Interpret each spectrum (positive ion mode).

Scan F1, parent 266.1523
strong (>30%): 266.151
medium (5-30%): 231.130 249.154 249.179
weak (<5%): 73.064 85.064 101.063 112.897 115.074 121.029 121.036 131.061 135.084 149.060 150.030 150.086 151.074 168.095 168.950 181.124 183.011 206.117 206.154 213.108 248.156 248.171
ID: Best ion formula, uncertain: C13H25KNO2+. This ion alone may not settle the call. Retention 0.5 min.

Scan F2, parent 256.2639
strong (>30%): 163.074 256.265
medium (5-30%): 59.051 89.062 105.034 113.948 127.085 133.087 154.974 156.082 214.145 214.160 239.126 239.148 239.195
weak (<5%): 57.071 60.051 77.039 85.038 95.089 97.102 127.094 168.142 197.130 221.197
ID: Low-mass fragments fit 97.102 C7H13+, 57.071 C4H9+. Formula: undetermined. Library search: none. Retention 1.5 min.

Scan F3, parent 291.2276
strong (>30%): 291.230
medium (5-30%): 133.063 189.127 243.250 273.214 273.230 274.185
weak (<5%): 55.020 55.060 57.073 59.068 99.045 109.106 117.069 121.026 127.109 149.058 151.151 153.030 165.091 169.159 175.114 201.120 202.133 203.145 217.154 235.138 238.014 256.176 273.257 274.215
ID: Best ion formula, uncertain: C17H32NaO2+. This ion alone may not settle the call. Retention 1.1 min.

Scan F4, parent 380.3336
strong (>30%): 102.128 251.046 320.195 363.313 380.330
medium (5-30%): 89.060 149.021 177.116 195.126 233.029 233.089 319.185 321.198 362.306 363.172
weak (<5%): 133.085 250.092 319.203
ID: Low-mass fragments fit 102.128 C6H16N+, 89.060 C4H9O2+. Formula: undetermined. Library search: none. Retention 1.9 min.

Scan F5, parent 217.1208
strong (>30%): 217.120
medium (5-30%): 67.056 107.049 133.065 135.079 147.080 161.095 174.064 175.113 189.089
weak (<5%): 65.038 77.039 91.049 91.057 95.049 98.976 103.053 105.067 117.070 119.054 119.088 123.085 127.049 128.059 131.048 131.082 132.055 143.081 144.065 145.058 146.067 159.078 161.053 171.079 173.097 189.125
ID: Neutral losses: CO to 189.125, C2H4 to 189.089, C2H6O to 171.079. Low-mass fragments fit 117.070 C9H9+, 77.039 C6H5+. Formula: undetermined. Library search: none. Retention 0.5 min.

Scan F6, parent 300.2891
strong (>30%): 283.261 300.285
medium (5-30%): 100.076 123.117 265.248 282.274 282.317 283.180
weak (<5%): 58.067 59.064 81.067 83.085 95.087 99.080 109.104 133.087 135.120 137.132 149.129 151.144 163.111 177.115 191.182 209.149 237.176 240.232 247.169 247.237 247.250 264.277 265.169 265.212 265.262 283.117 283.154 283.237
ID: Neutral losses: NH3 to 283.261. Low-mass fragments fit 100.076 C5H10NO+, 83.085 C6H11+. Formula: undetermined. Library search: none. Retention 1.5 min.

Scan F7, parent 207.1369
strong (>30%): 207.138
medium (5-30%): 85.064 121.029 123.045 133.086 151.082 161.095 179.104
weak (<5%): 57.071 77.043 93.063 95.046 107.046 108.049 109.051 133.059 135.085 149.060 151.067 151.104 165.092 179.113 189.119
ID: Neutral losses: C2H4 to 179.104, C2H6O to 161.095. Low-mass fragments fit 123.045 C7H7O2+. Formula: undetermined. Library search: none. Retention 0.9 min.

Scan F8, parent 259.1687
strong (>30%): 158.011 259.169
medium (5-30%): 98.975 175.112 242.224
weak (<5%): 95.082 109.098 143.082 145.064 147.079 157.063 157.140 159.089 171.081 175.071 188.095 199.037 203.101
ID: Best ion formula, uncertain: C17H23O2+. This ion alone may not settle the call. Retention 1.0 min.

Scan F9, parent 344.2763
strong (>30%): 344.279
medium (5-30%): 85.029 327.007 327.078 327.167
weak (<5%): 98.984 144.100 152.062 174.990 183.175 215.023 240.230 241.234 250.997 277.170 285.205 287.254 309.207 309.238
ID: Neutral losses: H2O + NH3 to 309.238. Low-mass fragments fit 85.029 C4H5O2+. Formula: undetermined. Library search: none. Retention 0.7 min.

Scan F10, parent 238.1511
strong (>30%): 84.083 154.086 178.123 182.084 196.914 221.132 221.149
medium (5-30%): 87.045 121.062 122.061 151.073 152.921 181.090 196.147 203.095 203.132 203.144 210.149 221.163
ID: Low-mass fragments fit 87.045 C4H7O2+. Formula: undetermined. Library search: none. Retention 1.0 min.

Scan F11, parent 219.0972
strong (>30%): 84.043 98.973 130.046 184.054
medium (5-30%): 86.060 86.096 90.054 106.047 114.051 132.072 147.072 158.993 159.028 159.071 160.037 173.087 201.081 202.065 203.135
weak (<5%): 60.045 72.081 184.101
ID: Low-mass fragments fit 90.054 C3H8NO2+, 86.096 C5H12N+, 86.060 C4H8NO+. Formula: undetermined. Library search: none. Retention 0.3 min.

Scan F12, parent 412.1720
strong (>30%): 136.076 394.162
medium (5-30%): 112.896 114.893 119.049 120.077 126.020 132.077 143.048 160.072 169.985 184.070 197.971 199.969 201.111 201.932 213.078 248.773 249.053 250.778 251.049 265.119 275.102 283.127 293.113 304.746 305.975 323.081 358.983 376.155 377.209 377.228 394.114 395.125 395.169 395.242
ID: Neutral losses: H2O to 394.162, C5H7NO3 to 283.127. Candidate ion formulas, none certain: C18H26N3O8+ (67% of fragment height). If right, neutral C18H25N3O8, [M+H]+. If C18H26N3O8+: assigned ions: 394.162 C18H24N3O7+, 293.113 C14H17N2O5+, 283.127 C13H19N2O5+, 275.102 C14H15N2O4+, 265.119 C13H17N2O4+, 249.053 C16H9O3+, 201.111 C10H17O4+, 160.072 C5H10N3O3+, 143.048 C10H7O+, 136.076 C8H10NO+, 132.077 C4H10N3O2+, 120.077 C3H10N3O2+, 119.049 C8H7O+. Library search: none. Retention 0.4 min.

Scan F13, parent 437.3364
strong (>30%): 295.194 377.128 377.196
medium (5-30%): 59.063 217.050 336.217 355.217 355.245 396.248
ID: Best ion formula, uncertain: C25H45N2O4+. This ion alone may not settle the call. Much of the strong signal is not assigned to this ion. Retention 2.2 min.

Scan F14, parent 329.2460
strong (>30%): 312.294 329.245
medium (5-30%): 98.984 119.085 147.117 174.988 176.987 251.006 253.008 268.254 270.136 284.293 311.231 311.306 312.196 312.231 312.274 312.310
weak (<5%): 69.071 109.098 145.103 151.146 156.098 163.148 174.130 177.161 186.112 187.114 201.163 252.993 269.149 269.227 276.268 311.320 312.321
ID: Best ion formula, uncertain: C20H34NaO2+. Retention 1.7 min.

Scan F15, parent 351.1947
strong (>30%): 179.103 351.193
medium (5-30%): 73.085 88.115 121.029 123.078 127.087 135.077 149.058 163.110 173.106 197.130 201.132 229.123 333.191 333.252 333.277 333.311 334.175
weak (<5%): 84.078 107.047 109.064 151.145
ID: Best ion formula, uncertain: C23H27O3+. This scan alone may not settle the call. Retention 1.5 min.

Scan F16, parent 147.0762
strong (>30%): 84.045 [C4H6NO+] 130.050 [C5H8NO3+] 147.076 [C5H11N2O3+ (precursor)]
medium (5-30%): 56.052 58.065 [C3H8N+] 60.083 84.080 88.044 101.070 [C4H9N2O+] 129.111 130.090
ID: Likely Glutamine, NC(=O)CCC(N)C(=O)O (C5H10N2O3, [M+H]+). Class: Carboxylic acids and derivatives. Retention 0.4 min.
Possible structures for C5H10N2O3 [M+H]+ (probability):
  Glutamine, NC(=O)CCC(N)C(=O)O, p=0.87
  something else, p=0.13

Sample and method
Sample origin: Mus musculus
Run details: time: 24 weeks of age; treatment: high-fat diet, diet reversed to control; strain: C57BL/6; material: sciatic nerve
Project: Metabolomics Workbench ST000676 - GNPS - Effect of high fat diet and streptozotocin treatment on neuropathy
